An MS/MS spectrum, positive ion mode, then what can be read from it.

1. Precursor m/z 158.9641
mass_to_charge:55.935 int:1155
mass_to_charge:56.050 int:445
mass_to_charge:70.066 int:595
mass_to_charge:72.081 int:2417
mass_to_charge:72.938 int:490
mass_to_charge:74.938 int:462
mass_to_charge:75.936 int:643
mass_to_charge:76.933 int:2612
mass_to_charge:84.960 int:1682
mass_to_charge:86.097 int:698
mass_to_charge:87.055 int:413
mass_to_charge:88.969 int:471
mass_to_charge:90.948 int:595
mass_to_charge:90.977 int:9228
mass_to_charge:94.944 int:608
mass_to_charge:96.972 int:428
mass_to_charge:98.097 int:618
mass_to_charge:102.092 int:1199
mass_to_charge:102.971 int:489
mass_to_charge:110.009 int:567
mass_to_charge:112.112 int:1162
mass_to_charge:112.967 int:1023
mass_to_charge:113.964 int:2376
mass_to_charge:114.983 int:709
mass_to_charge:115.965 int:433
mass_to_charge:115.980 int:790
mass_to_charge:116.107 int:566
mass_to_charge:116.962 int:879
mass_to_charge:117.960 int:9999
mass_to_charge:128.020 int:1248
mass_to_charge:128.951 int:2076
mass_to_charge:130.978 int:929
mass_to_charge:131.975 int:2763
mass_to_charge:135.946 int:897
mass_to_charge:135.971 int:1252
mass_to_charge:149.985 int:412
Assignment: Reads as inorganic or metal-containing ion. Estimated probability 0.80. Retention time: 522 s.

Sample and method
Mass spectrometer: Q Exactive
Study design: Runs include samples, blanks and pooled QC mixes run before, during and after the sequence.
Project: Laboratory UC Berkeley Metabolomics
Tags: metabolomics, LC/MS
